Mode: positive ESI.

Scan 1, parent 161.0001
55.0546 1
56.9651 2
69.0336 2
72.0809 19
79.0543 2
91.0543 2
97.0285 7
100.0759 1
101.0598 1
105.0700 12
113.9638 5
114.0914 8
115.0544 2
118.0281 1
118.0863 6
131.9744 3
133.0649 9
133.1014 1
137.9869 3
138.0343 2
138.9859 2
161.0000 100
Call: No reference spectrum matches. No formula scored well. Fragments with one fitting formula: 97.0285 C5H5O2+, 69.0336 C4H5O+. It comes off at 58 s.

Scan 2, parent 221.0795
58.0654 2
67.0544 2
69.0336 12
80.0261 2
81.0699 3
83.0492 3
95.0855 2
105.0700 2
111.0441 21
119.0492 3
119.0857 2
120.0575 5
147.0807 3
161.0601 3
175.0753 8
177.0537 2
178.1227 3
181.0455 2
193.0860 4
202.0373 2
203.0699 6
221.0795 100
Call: The ion at 111.0441 would be the monomer if this is a proton-bound dimer. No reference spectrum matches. No formula scored well. Neutral losses: H2O to 203.0699. Fragments with one fitting formula: 119.0857 C9H11+, 111.0441 C6H7O2+, 105.0700 C8H9+, 95.0855 C7H11+, 83.0492 C5H7O+, 81.0699 C6H9+, 69.0336 C4H5O+, 67.0544 C5H7+, 58.0654 C3H8N+. It comes off at 45 s.

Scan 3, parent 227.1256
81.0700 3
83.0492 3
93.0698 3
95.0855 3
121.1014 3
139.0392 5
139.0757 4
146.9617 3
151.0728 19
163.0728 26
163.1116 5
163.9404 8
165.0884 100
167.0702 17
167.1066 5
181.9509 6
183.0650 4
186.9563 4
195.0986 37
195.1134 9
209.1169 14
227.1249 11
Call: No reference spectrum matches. Candidate ion formulas, none certain: C10H20NaO4+ (58% of fragment height). Neutral losses: CH4O to 195.0986. It comes off at 49 s.

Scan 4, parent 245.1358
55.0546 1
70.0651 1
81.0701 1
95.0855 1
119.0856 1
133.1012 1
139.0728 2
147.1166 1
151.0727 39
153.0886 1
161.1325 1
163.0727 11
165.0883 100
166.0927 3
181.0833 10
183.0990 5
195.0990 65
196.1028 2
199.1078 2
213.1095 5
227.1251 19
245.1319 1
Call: C8H17N6O3+; most likely C8H16N6O3 as [M+H]+. No structure assigned. (p = 0.70). It comes off at 55 s.
Candidates for C8H16N6O3 [M+H]+, with the chance of each: COCNc1nc(NCO)nc(NCOC)n1 0.30 | COCN(COC)c1nc(N)nc(NCO)n1 0.18 | something else 0.52
Annotated peaks: 163.0727 C6H7N6+ (loss of C2H10O3) | 165.0883 C6H9N6+ (loss of C2H8O3) | 181.0833 C6H9N6O+ (loss of C2H8O2) | 183.0990 C6H11N6O+ (loss of C2H6O2) | 195.0990 C7H11N6O+ (loss of CH6O2) | 213.1095 C7H13N6O2+ (loss of CH4O) | 227.1251 C8H15N6O2+ (loss of H2O)

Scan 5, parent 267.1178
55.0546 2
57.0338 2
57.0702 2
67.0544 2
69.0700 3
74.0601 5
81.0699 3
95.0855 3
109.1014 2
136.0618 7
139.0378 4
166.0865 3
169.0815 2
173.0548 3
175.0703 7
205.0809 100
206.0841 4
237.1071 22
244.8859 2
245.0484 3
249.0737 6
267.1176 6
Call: C8H16N6NaO3+; most likely C8H16N6O3 as [M+Na]+. No structure assigned. (p = 0.76). It comes off at 59 s.
Candidates for C8H16N6O3 [M+Na]+, with the chance of each: COCN(COC)c1nc(N)nc(NCO)n1 0.47 | COCNc1nc(NCO)nc(NCOC)n1 0.10 | COCNc1nc(N)nc(N(CO)COC)n1 0.05 | something else 0.38
Annotated peaks: 74.0601 C3H8NO+ | 136.0618 C5H6N5+ | 205.0809 C6H10N6NaO+ (loss of C2H6O2) | 237.1071 C7H14N6NaO2+ (loss of CH2O) | 267.1176 precursor

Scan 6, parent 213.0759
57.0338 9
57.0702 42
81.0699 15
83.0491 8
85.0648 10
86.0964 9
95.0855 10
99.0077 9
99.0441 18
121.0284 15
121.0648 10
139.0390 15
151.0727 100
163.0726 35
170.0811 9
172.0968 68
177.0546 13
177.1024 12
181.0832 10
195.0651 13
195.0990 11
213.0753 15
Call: Composition C10H13O5+; not identified further. Much of the strong signal is not assigned to this ion. It comes off at 53 s.

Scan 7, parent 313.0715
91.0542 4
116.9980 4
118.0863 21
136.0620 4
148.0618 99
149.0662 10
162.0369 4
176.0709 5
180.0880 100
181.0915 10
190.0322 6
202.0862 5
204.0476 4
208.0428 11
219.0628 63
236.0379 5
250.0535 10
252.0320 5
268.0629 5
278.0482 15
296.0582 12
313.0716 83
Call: Ion formula probably C12H18NaO6S+. This scan alone may not settle the call. Much of the strong signal is not assigned to this ion. It comes off at 54 s.

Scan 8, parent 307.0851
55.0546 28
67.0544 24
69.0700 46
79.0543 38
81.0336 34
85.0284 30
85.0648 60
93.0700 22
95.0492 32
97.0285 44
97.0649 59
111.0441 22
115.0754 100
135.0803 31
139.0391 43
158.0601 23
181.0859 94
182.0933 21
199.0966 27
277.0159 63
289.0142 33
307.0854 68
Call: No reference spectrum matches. No formula scored well. Fragments with one fitting formula: 139.0391 C7H7O3+, 135.0803 C9H11O+, 115.0754 C6H11O2+, 111.0441 C6H7O2+, 97.0649 C6H9O+, 97.0285 C5H5O2+, 95.0492 C6H7O+, 93.0700 C7H9+, 85.0648 C5H9O+, 85.0284 C4H5O2+, 81.0336 C5H5O+, 79.0543 C6H7+, 69.0700 C5H9+, 67.0544 C5H7+, 55.0546 C4H7+. It comes off at 56 s.

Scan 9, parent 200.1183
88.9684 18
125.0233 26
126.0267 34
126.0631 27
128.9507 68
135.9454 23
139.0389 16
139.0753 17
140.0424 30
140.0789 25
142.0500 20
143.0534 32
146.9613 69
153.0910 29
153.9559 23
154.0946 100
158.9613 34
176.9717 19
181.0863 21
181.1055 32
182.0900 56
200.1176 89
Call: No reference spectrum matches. No formula scored well. It comes off at 59 s.

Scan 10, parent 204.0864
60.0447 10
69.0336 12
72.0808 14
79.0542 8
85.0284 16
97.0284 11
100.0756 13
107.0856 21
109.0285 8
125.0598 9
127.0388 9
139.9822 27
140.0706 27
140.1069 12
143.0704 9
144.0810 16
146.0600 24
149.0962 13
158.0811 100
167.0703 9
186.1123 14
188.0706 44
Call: Ion formula probably C8H14NO5+. This scan alone may not settle the call. (p = 0.86). It comes off at 50 s.
Annotated peaks: 60.0447 C2H6NO+ | 69.0336 C4H5O+ | 72.0808 C4H10N+ | 79.0542 C6H7+ | 85.0284 C4H5O2+ | 97.0284 C5H5O2+ | 100.0756 C5H10NO+ | 109.0285 C6H5O2+ (loss of C2H9NO3) | 125.0598 C7H9O2+ (loss of CH5NO3) | 127.0388 C6H7O3+ (loss of C2H7NO2) | 140.0706 C7H10NO2+ (loss of CH2O2 + H2O) | 143.0704 C7H11O3+ (loss of CH3NO2) | 158.0811 C7H12NO3+ (loss of CH2O2)

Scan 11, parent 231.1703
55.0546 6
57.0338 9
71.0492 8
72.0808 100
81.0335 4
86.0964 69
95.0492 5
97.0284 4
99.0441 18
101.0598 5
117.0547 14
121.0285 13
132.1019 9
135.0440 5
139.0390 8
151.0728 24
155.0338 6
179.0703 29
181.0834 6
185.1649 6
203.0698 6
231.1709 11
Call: [M+H]+ of C11H22N2O3; a weak lead is H-Ile-Val-OH, CCC(C)C(N)C(=O)NC(C(=O)O)C(C)C or something close to it. Likely class: Carboxylic acids and derivatives. (p = 0.66). It comes off at 53 s.
Annotated peaks: 55.0546 C4H7+ | 57.0338 C3H5O+ | 71.0492 C4H7O+ | 72.0808 C4H10N+ | 81.0335 C5H5O+ | 86.0964 C5H12N+ | 95.0492 C6H7O+ | 97.0284 C5H5O2+ | 99.0441 C5H7O2+ | 101.0598 C5H9O2+ | 117.0547 C5H9O3+ | 121.0285 C7H5O2+ | 132.1019 C6H14NO2+ (loss of C5H9NO) | 185.1649 C10H21N2O+ (loss of CH2O2) | 231.1709 precursor

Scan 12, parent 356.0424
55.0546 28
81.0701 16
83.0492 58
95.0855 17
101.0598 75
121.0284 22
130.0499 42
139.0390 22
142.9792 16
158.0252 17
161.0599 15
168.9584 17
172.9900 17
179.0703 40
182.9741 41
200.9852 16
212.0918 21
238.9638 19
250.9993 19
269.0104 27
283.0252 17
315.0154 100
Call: Reads as metal adduct ion. (p = 0.53). It comes off at 53 s.

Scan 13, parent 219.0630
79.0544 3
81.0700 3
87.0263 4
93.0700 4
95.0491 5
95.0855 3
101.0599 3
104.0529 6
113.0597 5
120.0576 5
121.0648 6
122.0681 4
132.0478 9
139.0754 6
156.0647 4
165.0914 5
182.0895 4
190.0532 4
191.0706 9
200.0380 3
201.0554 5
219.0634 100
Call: Ion formula probably C10H12NaO4+. This scan alone may not settle the call. (p = 0.74). It comes off at 46 s.
Candidates for C10H12O4 [M+Na]+, with the chance of each: Cantharidin, CC12C(=O)OC(=O)C1(C)C1CCC2O1 0.26 | something else 0.74
Annotated peaks: 79.0544 C6H7+ | 81.0700 C6H9+ | 93.0700 C7H9+ | 95.0491 C6H7O+ | 95.0855 C7H11+ | 101.0599 C5H9O2+ | 113.0597 C6H9O2+ | 120.0576 C8H8O+• | 121.0648 C8H9O+ (loss of C2H3NaO3) | 139.0754 C8H11O2+ (loss of C2HNaO2) | 219.0634 precursor

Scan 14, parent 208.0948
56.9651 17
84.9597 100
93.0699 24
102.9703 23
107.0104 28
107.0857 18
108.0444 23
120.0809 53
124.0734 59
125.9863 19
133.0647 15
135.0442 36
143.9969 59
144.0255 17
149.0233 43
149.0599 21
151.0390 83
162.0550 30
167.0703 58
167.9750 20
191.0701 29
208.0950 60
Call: Ion formula probably C9H15NNaO3+. This ion alone may not settle the call. It comes off at 61 s.

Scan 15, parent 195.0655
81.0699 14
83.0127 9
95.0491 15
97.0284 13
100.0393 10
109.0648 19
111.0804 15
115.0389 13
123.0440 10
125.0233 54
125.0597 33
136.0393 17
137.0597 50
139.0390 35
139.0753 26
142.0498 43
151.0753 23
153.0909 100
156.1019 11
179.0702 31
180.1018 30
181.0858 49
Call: C10H11O4+; most likely C10H10O4 as [M+H]+. No structure assigned. (p = 0.80). It comes off at 59 s.
Annotated peaks: 81.0699 C6H9+ | 83.0127 C4H3O2+ | 95.0491 C6H7O+ | 97.0284 C5H5O2+ (loss of C5H6O2) | 109.0648 C7H9O+ (loss of C3H2O3) | 111.0804 C7H11O+ (loss of C3O3) | 115.0389 C5H7O3+ (loss of C5H4O) | 123.0440 C7H7O2+ (loss of C3H4O2) | 125.0233 C6H5O3+ (loss of C4H6O) | 125.0597 C7H9O2+ (loss of C3H2O2) | 137.0597 C8H9O2+ (loss of C2H2O2) | 139.0390 C7H7O3+ (loss of C3H4O) | 139.0753 C8H11O2+ (loss of C2O2) | 151.0753 C9H11O2+ (loss of CO2)

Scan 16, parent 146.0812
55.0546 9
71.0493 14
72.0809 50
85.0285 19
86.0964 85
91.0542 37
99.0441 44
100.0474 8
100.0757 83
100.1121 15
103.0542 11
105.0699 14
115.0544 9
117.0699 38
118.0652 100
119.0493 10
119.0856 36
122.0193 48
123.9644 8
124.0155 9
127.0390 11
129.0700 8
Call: C6H12NO3+; most likely C6H11NO3 as [M+H]+. No structure assigned. It comes off at 51 s.

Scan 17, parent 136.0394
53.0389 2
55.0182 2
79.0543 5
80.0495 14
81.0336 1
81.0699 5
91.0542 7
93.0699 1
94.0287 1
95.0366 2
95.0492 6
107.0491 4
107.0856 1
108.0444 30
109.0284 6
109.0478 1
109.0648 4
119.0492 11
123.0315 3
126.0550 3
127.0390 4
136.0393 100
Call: [M+H-H2O]+ of C7H7NO3; best candidate, uncertain: 5-Aminosalicylic acid, Nc1ccc(O)c(C(=O)O)c1. Likely class: Benzene and substituted derivatives. (p = 0.63). It comes off at 61 s.
Candidates for C7H7NO3 [M+H-H2O]+, with the chance of each: 5-Aminosalicylic acid, Nc1ccc(O)c(C(=O)O)c1 0.63 | 3-Hydroxyanthranilic acid, Nc1c(O)cccc1C(=O)O 0.06 | 3-aminosalicylic acid, Nc1cccc(C(=O)O)c1O 0.04 | something else 0.27
Annotated peaks: 53.0389 C4H5+ (loss of C3HNO2) | 55.0182 C3H3O+ (loss of C4H3NO) | 80.0495 C5H6N+ (loss of C2O2) | 81.0336 C5H5O+ (loss of C2HNO) | 94.0287 C5H4NO+ (loss of C2H2O) | 108.0444 C6H6NO+ (loss of CO) | 109.0284 C6H5O2+ (loss of HCN) | 123.0315 C6H5NO2+• | 136.0393 precursor

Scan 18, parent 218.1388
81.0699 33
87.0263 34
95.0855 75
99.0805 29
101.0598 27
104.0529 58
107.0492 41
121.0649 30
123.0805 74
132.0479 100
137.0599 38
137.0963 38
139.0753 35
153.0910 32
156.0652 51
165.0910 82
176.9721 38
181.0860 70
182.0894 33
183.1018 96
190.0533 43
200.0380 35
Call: Composition C10H20NO4+; not identified further. (p = 0.97). It comes off at 62 s.
Annotated peaks: 81.0699 C6H9+ | 95.0855 C7H11+ | 99.0805 C6H11O+ | 101.0598 C5H9O2+ | 107.0492 C7H7O+ | 121.0649 C8H9O+ (loss of C2H11NO3) | 123.0805 C8H11O+ (loss of C2H9NO3) | 137.0599 C8H9O2+ (loss of C2H11NO2) | 137.0963 C9H13O+ (loss of CH7NO3) | 139.0753 C8H11O2+ (loss of C2H9NO2) | 153.0910 C9H13O2+ (loss of CH7NO2) | 156.0652 C7H10NO3+ (loss of C3H10O) | 165.0910 C10H13O2+ (loss of 2 H2O + NH3) | 183.1018 C10H15O3+ (loss of H2O + NH3)

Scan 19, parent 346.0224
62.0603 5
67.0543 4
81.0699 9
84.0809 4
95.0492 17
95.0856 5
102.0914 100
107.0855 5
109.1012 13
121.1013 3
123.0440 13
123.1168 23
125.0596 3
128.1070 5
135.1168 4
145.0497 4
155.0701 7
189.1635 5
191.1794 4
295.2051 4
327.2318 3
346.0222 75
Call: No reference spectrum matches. No formula scored well. Fragments with one fitting formula: 155.0701 C8H11O3+, 123.1168 C9H15+, 123.0440 C7H7O2+, 109.1012 C8H13+, 107.0855 C8H11+, 102.0914 C5H12NO+, 95.0492 C6H7O+, 81.0699 C6H9+, 62.0603 C2H8NO+. It comes off at 60 s.

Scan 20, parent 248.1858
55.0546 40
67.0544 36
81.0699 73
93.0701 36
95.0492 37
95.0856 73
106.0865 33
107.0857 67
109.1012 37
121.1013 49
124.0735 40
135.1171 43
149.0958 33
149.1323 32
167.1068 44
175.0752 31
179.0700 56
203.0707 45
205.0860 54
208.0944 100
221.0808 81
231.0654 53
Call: Ion formula probably C12H26NO4+. This scan alone may not settle the call. (p = 0.74). It comes off at 61 s.
Annotated peaks: 55.0546 C4H7+ | 67.0544 C5H7+ | 81.0699 C6H9+ | 93.0701 C7H9+ | 95.0492 C6H7O+ | 95.0856 C7H11+ | 107.0857 C8H11+ | 109.1012 C8H13+ | 121.1013 C9H13+ | 135.1171 C10H15+ | 149.0958 C10H13O+ (loss of C2H13NO3) | 149.1323 C11H17+ (loss of CH9NO4) | 167.1068 C10H15O2+ (loss of C2H11NO2)

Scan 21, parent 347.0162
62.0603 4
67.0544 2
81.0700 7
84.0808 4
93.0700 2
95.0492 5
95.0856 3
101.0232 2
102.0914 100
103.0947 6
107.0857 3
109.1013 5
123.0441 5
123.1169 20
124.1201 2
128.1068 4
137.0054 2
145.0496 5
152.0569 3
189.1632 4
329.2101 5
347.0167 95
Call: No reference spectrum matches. No formula scored well. Fragments with one fitting formula: 123.1169 C9H15+, 109.1013 C8H13+, 102.0914 C5H12NO+, 95.0492 C6H7O+, 81.0700 C6H9+. It comes off at 60 s.

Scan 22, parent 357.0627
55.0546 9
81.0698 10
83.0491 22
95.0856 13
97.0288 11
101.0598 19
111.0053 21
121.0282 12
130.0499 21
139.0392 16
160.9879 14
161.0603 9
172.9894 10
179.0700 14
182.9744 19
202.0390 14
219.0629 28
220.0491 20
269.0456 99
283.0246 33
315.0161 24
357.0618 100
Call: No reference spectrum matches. No formula scored well. Neutral losses: C3H6 to 315.0161. Fragments with one fitting formula: 139.0392 C7H7O3+, 130.0499 C5H8NO3+, 101.0598 C5H9O2+, 97.0288 C5H5O2+, 95.0856 C7H11+, 83.0491 C5H7O+, 81.0698 C6H9+, 55.0546 C4H7+. It comes off at 47 s.

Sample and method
Organism or sample type: Alternaria
Instrument: Q Exactive
Study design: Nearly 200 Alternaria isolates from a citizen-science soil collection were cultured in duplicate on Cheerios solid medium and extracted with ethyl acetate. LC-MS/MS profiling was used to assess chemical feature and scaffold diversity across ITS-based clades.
Time: 3 weeks
Extract: ethyl acetate
Method: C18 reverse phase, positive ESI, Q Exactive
Material: fungal culture extract
Dataset: Chemical and Genetic Fungal Diversity
